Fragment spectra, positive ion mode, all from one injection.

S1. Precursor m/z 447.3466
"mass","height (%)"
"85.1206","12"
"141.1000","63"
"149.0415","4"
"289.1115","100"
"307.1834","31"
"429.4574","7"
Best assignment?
Best ion formula, uncertain: C28H47O4+. This ion alone may not settle the call. Much of the strong signal is not assigned to this ion. tR 4087 s.

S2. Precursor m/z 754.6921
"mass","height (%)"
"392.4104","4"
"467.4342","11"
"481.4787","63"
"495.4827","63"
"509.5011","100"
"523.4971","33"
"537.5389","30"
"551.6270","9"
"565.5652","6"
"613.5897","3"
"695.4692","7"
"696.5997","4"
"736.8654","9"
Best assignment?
Ion formula C46H92NO6+; adduct and structure open. A better scan would help confirm this. tR 4098 s.

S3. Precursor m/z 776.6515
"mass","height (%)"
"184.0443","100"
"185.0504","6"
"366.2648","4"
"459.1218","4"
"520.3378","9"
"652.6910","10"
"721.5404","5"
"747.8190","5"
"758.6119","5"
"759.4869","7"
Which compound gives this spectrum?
Best ion formula, uncertain: C44H91NO7P+. tR 4108 s.

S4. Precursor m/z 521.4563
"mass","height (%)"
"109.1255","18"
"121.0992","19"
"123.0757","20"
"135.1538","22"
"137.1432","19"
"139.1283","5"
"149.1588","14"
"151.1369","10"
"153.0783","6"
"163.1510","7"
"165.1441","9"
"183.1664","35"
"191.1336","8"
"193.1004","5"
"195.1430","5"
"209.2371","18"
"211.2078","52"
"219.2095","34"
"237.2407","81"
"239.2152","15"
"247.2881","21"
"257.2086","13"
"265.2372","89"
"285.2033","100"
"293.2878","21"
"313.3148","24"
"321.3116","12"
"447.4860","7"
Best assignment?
Best ion formula, uncertain: C33H61O4+. tR 4143 s.

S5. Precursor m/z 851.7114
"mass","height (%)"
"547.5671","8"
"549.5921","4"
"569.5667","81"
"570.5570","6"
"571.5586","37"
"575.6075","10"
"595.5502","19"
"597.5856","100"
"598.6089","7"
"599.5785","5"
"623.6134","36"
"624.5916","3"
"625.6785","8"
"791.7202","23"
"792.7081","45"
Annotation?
Ion formula C53H96NaO6+; adduct and structure open. A better scan would help confirm this. tR 4148 s.

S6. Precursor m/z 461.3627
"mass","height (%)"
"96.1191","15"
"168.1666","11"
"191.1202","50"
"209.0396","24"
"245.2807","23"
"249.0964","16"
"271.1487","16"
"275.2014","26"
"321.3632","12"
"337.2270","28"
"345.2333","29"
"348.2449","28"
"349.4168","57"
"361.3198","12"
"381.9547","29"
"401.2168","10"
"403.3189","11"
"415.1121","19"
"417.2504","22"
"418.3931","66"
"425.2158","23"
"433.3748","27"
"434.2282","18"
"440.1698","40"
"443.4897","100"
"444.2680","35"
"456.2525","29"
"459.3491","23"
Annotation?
Best ion formula, uncertain: C29H49O4+. tR 4150 s.

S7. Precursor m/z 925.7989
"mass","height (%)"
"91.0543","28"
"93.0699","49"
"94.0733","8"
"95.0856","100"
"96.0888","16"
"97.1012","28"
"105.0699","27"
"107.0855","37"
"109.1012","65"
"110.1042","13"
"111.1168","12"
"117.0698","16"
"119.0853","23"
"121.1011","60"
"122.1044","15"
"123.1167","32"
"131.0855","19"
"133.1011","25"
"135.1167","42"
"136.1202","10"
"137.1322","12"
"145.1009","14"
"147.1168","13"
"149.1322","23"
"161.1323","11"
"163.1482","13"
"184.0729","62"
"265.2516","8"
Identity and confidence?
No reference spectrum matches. Formula: undetermined. Low-mass fragments fit 163.1482 C12H19+, 161.1323 C12H17+, 149.1322 C11H17+, 147.1168 C11H15+, 145.1009 C11H13+, 137.1322 C10H17+, 135.1167 C10H15+, 133.1011 C10H13+, 131.0855 C10H11+, 123.1167 C9H15+, 121.1011 C9H13+, 119.0853 C9H11+, 117.0698 C9H9+, 111.1168 C8H15+, 109.1012 C8H13+, 107.0855 C8H11+, 105.0699 C8H9+, 97.1012 C7H13+, 95.0856 C7H11+, 93.0699 C7H9+, 91.0543 C7H7+. Often a marker: 91.0543 (benzyl or tropylium); isomers are possible. tR 4175 s.

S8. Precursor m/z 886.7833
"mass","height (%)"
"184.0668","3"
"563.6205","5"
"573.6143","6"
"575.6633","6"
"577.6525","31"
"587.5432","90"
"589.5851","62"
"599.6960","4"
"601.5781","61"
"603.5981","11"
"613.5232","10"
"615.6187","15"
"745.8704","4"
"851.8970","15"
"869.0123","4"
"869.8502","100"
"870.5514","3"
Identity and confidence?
Best ion formula, uncertain: C56H104NO6+. A better scan would help confirm this. tR 4183 s.

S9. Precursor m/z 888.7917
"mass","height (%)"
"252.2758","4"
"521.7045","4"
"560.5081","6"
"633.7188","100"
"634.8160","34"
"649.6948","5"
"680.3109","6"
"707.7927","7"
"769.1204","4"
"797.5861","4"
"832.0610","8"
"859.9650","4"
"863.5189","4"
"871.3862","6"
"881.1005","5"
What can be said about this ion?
Best ion formula, uncertain: C56H104NO6+. The selected precursor is its M+2 isotope peak. tR 4189 s.

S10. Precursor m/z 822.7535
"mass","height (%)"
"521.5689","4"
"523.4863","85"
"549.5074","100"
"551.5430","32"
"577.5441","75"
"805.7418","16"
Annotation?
Best ion formula, uncertain: C51H100NO6+. tR 4194 s.

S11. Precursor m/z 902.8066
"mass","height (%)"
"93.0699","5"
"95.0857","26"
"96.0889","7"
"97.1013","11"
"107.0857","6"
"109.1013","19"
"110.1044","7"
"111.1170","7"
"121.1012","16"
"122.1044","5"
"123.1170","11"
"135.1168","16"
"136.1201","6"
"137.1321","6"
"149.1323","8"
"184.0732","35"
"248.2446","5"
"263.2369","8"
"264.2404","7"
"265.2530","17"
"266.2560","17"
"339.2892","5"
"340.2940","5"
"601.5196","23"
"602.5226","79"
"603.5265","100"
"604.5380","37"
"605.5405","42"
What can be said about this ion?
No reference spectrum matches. Formula: undetermined. Low-mass fragments fit 149.1323 C11H17+, 137.1321 C10H17+, 135.1168 C10H15+, 123.1170 C9H15+, 121.1012 C9H13+, 111.1170 C8H15+, 109.1013 C8H13+, 107.0857 C8H11+, 97.1013 C7H13+, 95.0857 C7H11+, 93.0699 C7H9+. tR 4200 s.

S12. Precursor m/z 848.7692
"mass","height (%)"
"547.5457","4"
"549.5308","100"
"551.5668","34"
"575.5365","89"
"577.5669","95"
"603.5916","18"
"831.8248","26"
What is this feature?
Best ion formula, uncertain: C53H102NO6+. tR 4205 s.

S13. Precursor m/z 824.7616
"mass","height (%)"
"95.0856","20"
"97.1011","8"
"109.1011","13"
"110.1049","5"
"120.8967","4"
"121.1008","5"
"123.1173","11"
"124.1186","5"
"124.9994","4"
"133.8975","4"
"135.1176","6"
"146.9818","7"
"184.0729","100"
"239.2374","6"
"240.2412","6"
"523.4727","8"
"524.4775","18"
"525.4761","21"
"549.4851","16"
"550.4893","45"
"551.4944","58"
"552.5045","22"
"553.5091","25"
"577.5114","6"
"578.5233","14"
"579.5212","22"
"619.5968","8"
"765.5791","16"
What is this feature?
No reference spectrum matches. Formula: undetermined. Low-mass fragments fit 123.1173 C9H15+, 109.1011 C8H13+, 97.1011 C7H13+, 95.0856 C7H11+. tR 4205 s.

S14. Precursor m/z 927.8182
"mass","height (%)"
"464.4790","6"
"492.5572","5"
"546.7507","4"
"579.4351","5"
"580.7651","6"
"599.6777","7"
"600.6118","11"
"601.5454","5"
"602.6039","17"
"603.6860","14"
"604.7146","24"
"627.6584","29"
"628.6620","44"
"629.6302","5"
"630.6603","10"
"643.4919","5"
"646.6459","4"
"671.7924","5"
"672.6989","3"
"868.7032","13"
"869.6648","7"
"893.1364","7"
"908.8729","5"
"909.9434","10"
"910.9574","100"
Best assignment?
Best ion formula, uncertain: C59H108NO6+. The selected precursor is its M+1 isotope peak. tR 4209 s.

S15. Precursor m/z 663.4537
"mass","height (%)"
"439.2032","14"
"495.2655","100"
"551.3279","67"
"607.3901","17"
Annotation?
[M+H]+ of C42H63O4P, probably Tris(2,4-di-tert-butylphenyl)phosphate, CC(C)(C)c1ccc(OP(=O)(Oc2ccc(C(C)(C)C)cc2C(C)(C)C)Oc2ccc(C(C)(C)C)cc2C(C)(C)C)c(C(C)(C)C)c1. Class: Organic phosphoric acids and derivatives. Confidence 0.80. tR 4218 s.
Assigned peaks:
- 439.2032: C26H32O4P+
- 495.2655: C30H40O4P+
- 551.3279: C34H48O4P+
- 607.3901: C38H56O4P+ (C4H8 lost)
Ranked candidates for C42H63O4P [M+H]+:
- Tris(2,4-di-tert-butylphenyl)phosphate, CC(C)(C)c1ccc(OP(=O)(Oc2ccc(C(C)(C)C)cc2C(C)(C)C)Oc2ccc(C(C)(C)C)cc2C(C)(C)C)c(C(C)(C)C)c1 (0.80)
- tris(3,5-ditert-butylphenyl) phosphate, CC(C)(C)c1cc(OP(=O)(Oc2cc(C(C)(C)C)cc(C(C)(C)C)c2)Oc2cc(C(C)(C)C)cc(C(C)(C)C)c2)cc(C(C)(C)C)c1 (0.04)
- not listed (0.16)

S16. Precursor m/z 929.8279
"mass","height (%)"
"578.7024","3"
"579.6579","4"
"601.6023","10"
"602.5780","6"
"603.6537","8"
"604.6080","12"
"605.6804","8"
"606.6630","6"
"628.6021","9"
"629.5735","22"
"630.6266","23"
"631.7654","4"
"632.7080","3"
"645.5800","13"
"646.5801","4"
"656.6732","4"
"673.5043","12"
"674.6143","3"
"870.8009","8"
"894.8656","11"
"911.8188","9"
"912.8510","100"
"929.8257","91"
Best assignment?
Best ion formula, uncertain: C58H109N2O6+. This ion alone may not settle the call. tR 4221 s.

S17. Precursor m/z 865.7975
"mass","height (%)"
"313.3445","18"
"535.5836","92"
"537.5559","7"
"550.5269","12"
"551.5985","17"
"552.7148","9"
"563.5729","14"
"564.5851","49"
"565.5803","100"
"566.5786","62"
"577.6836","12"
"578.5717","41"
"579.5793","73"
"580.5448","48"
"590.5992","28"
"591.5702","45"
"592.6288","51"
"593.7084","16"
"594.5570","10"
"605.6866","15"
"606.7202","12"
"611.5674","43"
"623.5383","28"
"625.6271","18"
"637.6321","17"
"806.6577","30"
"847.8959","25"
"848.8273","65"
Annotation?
Best ion formula, uncertain: C53H105N2O6+. This ion alone may not settle the call. tR 4221 s.

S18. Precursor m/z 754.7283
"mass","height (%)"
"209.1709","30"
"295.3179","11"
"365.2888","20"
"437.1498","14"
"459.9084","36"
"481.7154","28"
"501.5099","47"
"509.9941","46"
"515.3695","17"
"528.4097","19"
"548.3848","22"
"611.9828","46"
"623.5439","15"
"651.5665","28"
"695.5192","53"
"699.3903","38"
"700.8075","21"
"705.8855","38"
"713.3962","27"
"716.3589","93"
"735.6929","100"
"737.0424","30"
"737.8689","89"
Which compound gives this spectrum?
Best ion formula, uncertain: C47H96NO5+. A better scan would help confirm this. tR 4224 s.

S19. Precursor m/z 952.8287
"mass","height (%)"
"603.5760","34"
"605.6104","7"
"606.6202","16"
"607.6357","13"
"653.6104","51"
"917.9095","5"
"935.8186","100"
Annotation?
Ion formula C61H110NO6+; adduct and structure open. A better scan would help confirm this. tR 4225 s.

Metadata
Species: Homo sapiens
Acquired on: LTQ Orbitrap Velos
Preparation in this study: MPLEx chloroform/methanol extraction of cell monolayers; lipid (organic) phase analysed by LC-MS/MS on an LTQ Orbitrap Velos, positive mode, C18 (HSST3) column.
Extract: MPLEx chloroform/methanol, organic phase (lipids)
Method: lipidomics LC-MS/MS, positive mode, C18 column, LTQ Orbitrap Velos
Strain: Calu-3
Material: cultured lung cells, lipid extract
Treatment: pandemic H1N1 influenza virus (Cal04)
Time: 0 h
Data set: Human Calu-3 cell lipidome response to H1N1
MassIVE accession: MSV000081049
